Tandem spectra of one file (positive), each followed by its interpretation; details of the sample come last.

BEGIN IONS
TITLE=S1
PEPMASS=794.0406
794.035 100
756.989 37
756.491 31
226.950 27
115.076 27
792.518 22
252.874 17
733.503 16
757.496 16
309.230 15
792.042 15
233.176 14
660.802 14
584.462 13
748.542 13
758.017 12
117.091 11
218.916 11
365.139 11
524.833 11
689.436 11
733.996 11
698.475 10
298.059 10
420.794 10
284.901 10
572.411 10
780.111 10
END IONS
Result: Precursor loses 2 H2O to 758.017. Fragments with one fitting formula: 117.091 C6H13O2+. No confident formula. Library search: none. RT 527 s.

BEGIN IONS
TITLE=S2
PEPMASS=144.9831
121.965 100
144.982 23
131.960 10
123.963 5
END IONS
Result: Reads as inorganic or metal-containing ion. Confidence 0.80. RT 565 s.

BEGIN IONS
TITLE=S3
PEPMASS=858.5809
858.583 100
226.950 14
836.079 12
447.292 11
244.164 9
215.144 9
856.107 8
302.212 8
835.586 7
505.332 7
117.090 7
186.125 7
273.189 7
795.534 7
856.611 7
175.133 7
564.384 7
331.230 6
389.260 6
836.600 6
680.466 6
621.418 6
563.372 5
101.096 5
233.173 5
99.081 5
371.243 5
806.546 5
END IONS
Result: Fragments with one fitting formula: 99.081 C6H11O+. No confident formula. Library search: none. RT 548 s.

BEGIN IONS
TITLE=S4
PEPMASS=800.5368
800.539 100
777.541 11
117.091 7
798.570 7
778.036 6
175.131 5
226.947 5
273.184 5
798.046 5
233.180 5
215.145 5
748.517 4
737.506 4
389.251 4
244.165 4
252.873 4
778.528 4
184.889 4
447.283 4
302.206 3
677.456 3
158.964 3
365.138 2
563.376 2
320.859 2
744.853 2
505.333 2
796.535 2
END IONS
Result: Fragments with one fitting formula: 117.091 C6H13O2+. No confident formula. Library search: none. RT 529 s.

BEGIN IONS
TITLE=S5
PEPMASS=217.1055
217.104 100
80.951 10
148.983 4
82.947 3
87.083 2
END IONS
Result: Reads as inorganic or metal-containing ion. A better scan would help confirm this. Confidence 0.76. RT 530 s.

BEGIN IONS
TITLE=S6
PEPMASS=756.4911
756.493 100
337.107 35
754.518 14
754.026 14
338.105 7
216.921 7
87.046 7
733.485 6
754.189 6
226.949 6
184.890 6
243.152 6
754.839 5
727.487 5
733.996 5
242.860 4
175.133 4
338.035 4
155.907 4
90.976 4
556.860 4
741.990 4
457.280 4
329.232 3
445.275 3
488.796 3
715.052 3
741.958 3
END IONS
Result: Ion formula probably C40H70NO12+. A better scan would help confirm this. RT 521 s.

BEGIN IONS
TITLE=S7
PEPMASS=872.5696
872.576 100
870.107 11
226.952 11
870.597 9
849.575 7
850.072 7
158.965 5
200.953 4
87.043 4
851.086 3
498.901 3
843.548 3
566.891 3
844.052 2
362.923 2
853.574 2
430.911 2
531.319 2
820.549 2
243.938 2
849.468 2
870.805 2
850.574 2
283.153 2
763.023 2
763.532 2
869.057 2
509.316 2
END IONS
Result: Fragments with one fitting formula: 87.043 C4H7O2+. No confident formula. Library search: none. RT 557 s.

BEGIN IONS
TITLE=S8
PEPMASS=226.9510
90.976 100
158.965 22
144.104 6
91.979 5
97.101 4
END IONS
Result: Reads as inorganic or metal-containing ion. Confidence 0.80. RT 531 s.

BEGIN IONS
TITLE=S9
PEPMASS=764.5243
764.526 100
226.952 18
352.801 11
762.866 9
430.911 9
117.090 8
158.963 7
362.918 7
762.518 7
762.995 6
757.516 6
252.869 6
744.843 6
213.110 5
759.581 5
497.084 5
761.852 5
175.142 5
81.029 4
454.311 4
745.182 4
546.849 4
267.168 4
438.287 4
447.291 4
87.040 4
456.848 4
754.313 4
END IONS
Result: Ion formula probably C43H75NO8P+. A better scan would help confirm this. RT 541 s.

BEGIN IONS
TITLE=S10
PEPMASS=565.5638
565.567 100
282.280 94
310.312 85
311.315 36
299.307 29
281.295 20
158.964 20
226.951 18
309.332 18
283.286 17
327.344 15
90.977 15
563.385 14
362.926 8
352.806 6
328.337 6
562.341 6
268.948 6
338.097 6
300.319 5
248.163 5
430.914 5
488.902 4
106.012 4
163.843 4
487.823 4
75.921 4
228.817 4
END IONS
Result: Ion formula probably C36H73N2O2+. A better scan would help confirm this. RT 542 s.

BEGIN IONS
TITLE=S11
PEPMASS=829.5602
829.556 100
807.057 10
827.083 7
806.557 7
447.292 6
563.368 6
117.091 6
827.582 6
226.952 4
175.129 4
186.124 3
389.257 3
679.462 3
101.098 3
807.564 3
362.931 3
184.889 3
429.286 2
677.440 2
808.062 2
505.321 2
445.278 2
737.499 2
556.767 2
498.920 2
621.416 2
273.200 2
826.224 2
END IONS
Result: Fragments with one fitting formula: 117.091 C6H13O2+. No confident formula. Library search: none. RT 540 s.

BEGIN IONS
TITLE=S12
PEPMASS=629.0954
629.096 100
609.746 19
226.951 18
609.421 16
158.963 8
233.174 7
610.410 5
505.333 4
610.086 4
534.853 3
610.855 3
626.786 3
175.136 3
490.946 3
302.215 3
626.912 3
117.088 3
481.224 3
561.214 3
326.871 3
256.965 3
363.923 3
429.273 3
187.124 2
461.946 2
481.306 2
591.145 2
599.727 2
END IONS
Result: Reads as inorganic or metal-containing ion. A better scan would help confirm this. Confidence 0.73. RT 565 s.

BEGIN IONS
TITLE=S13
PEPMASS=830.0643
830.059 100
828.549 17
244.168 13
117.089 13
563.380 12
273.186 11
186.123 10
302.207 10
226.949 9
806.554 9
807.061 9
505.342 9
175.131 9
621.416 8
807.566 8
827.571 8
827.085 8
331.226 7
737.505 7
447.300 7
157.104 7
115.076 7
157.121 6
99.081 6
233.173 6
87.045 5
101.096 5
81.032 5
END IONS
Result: Fragments with one fitting formula: 115.076 C6H11O2+, 87.045 C4H7O2+. No confident formula. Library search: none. RT 538 s.

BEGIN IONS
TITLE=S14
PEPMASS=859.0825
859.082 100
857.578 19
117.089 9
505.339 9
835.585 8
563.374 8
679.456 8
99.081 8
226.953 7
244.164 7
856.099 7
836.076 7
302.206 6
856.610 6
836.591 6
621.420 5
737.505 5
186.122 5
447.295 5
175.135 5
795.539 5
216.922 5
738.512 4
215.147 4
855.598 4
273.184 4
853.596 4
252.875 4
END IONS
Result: Fragments with one fitting formula: 99.081 C6H11O+. No confident formula. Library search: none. RT 549 s.

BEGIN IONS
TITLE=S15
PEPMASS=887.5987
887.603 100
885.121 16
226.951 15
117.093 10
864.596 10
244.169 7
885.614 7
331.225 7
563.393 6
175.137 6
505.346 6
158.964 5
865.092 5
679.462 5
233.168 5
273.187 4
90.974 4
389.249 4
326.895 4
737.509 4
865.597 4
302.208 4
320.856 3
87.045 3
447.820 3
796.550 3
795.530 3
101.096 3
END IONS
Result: Fragments with one fitting formula: 101.096 C6H13O+, 87.045 C4H7O2+. No confident formula. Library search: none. RT 558 s.

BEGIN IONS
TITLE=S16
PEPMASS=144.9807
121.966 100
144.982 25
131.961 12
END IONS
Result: Reads as inorganic or metal-containing ion. Confidence 0.80. RT 564 s.

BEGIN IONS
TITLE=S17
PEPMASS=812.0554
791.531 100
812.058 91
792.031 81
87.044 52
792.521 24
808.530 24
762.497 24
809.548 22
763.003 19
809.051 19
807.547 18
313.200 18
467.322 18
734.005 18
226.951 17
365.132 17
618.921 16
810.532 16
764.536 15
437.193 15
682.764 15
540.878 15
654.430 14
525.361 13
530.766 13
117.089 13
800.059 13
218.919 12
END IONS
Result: Precursor loses C6H6 to 734.005. Fragments with one fitting formula: 87.044 C4H7O2+. No confident formula. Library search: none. RT 540 s.

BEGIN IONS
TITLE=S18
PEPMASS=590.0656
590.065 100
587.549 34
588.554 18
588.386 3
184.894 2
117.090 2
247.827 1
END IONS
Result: Reads as inorganic or metal-containing ion. A better scan would help confirm this. Confidence 0.78. RT 545 s.

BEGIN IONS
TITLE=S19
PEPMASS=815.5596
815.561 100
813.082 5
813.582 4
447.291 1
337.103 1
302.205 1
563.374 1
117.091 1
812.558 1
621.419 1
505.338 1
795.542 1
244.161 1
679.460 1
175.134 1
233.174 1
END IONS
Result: Ion formula probably C42H82NNaO10P+. The selected precursor is its M+1 isotope peak. RT 529 s.

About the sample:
Organism: Homo sapiens
Mass spectrometer: maXis
Sample metadata: material: feces
Data set: Danone fermentation study
